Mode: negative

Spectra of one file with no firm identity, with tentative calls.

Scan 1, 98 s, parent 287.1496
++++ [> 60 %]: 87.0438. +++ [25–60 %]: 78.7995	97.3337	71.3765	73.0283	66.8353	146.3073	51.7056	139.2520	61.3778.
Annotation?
Composition C14H23O6-; not identified further. A better scan would help confirm this. Much of the strong signal is not assigned to this ion.

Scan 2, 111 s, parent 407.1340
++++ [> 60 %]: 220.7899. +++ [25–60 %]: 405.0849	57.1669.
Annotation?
Composition C20H23O9-; not identified further. A better scan would help confirm this. Much of the strong signal is not assigned to this ion.

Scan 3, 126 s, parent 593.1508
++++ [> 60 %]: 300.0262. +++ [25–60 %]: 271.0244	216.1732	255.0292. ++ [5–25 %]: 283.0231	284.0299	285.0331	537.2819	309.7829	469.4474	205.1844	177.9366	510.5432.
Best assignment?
Composition C27H29O15-; not identified further.

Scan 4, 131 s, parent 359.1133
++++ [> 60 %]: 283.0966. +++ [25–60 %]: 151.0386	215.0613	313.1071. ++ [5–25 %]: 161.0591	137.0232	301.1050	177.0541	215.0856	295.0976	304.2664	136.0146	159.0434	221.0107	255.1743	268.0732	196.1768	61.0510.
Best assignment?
Composition C19H19O7-; not identified further.

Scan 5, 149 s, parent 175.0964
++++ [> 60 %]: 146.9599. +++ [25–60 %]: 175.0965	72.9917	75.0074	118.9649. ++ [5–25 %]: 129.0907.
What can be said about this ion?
Reads as inorganic or metal-containing ion. A better scan would help confirm this.

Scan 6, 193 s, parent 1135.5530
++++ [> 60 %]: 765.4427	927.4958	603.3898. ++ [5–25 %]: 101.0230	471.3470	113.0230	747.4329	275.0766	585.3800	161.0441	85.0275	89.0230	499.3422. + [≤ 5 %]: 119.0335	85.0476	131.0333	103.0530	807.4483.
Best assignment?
[M+HCOO]- of C53H86O23; a weak lead is CC1(C)CCC2(C(=O)OC3OC(CO)C(O)C(O)C3O)CCC3(C)C(=CCC4C5(C)CCC(OC6OCC(O)C(OC7OC(CO)C(O)C(O)C7O)C6OC6OC(CO)C(O)C(O)C6O)C(C)(CO)C5CCC43C)C2C1 or something close to it.
Peak assignments: 275.0766: C11H15O8-; 471.3470: C30H47O4-; 499.3422: C31H47O5-; 747.4329: C41H63O12-; 765.4427: C41H65O13-; 927.4958: C47H75O18-

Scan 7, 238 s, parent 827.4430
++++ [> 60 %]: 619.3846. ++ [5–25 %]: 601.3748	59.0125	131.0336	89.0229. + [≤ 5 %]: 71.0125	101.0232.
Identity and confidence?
[M+HCOO]- of C41H66O14; probably 3-Ara-28-Glc-Bayogenin, CC1(C)CCC2(C(=O)OC3OC(CO)C(O)C(O)C3O)CCC3(C)C(=CCC4C5(C)CC(O)C(OC6OCC(O)C(O)C6O)C(C)(CO)C5CCC43C)C2C1 or a near isomer. Likely class: Prenol lipids.
Peak assignments: 601.3748: C35H53O8-; 619.3846: C35H55O9-

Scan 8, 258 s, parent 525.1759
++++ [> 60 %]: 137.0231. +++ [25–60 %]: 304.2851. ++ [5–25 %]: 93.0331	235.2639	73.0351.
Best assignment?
Composition C28H29O10-; not identified further. Another ion of the same compound would help confirm this.

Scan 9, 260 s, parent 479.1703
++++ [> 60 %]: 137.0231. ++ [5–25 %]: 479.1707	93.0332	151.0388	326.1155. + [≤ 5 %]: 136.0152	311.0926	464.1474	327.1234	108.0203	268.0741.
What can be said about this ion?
Likely formula C27H28O8 ([M-H]-, ion C27H27O8-).

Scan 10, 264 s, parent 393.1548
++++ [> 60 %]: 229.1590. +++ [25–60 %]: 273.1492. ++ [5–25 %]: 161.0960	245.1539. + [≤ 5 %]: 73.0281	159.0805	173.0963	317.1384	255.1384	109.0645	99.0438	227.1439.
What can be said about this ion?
Likely formula C20H26O8 ([M-H]-, ion C20H25O8-).
Ranked candidates for C20H26O8 [M-H]-: C=C1CC2OC(=O)C(C)C2C(CC(=O)O)(C(=O)OC)C1CCC(C)=CC(=O)O: 0.43; Penicichrysogene A, C=C1CC2OC(=O)C(C)C2C(CC(=O)O)(C(=O)O)C1CCC(C)=CC(=O)OC: 0.17; none of these: 0.40
Peak assignments: 229.1590: C16H21O-; 245.1539: C16H21O2-; 273.1492: C17H21O3-

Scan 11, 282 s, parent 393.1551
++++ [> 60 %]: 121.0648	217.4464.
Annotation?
Composition C20H25O8-; not identified further. A better scan would help confirm this.

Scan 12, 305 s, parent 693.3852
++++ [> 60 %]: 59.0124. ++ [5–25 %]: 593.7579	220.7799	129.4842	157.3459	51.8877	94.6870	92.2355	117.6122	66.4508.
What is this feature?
Best ion formula, uncertain: C37H57O12-. A better scan would help confirm this.

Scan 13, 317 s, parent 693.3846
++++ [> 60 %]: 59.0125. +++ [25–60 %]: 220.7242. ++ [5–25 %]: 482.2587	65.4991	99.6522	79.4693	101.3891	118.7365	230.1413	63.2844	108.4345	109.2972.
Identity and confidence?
Best ion formula, uncertain: C37H57O12-. A better scan would help confirm this. Much of the strong signal is not assigned to this ion.

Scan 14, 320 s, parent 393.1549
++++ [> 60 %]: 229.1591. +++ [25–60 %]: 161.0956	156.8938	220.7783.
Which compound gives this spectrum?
Composition C20H25O8-; not identified further. A better scan would help confirm this. Much of the strong signal is not assigned to this ion.

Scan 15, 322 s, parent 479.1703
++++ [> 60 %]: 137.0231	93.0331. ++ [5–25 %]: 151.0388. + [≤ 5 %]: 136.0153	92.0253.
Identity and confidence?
Likely formula C27H28O8 ([M-H]-, ion C27H27O8-).

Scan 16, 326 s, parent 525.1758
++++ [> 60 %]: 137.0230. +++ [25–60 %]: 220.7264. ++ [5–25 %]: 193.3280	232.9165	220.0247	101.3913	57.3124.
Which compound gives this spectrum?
Composition C28H29O10-; not identified further. Another ion of the same compound would help confirm this.

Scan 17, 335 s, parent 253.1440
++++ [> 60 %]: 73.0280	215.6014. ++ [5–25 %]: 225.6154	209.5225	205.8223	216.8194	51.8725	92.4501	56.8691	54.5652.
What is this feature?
Composition C14H21O4-; not identified further. A better scan would help confirm this. Much of the strong signal is not assigned to this ion.

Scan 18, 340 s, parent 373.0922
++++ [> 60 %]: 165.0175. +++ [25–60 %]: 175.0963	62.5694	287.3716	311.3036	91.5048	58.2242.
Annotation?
Composition C19H17O8-; not identified further. A better scan would help confirm this. Much of the strong signal is not assigned to this ion.

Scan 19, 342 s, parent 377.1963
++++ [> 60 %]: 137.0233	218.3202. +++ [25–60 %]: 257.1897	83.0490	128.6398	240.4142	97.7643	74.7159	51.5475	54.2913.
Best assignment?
Composition C21H29O6-; not identified further. Another ion of the same compound would help confirm this. Much of the strong signal is not assigned to this ion.

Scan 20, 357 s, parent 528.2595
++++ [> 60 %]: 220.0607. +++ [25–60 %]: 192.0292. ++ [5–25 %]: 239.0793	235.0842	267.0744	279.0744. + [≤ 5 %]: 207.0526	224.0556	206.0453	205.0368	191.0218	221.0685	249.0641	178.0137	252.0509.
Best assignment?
[M-H]- of C29H39NO8; best candidate, uncertain: COc1cc2c(c(O)c1OCC=C(C)CCC=C(C)CCC=C(C)C)CN(C(CCC(=O)O)C(=O)O)C2=O.
Ranked candidates for C29H39NO8 [M-H]-: COc1cc2c(c(O)c1OCC=C(C)CCC=C(C)CCC=C(C)C)CN(C(CCC(=O)O)C(=O)O)C2=O: 0.55; none of these: 0.45
Peak assignments: 220.0607: C11H10NO4-; 235.0842: C12H13NO4-•; 239.0793: C11H13NO5-•

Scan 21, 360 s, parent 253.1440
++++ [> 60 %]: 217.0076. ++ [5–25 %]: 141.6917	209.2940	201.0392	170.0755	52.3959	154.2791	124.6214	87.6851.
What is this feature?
Best ion formula, uncertain: C14H21O4-. A better scan would help confirm this. Much of the strong signal is not assigned to this ion.

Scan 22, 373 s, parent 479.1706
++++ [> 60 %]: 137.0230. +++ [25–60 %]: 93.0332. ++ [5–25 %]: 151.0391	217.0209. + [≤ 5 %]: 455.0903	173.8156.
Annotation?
Likely formula C27H28O8 ([M-H]-, ion C27H27O8-).

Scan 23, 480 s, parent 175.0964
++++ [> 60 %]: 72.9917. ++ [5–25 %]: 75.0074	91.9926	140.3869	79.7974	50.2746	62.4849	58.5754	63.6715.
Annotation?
Best ion formula, uncertain: C8H15O4-.

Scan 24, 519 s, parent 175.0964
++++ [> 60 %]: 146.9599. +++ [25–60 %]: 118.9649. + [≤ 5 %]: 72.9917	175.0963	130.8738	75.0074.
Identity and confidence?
Reads as inorganic or metal-containing ion. A better scan would help confirm this.

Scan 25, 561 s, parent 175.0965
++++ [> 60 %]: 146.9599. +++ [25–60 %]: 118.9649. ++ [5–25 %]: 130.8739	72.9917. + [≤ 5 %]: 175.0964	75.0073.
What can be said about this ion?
Reads as inorganic or metal-containing ion. A better scan would help confirm this.

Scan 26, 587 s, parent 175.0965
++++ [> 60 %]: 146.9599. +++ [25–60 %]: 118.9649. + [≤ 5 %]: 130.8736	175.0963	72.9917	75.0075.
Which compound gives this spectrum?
Reads as inorganic or metal-containing ion. A better scan would help confirm this.
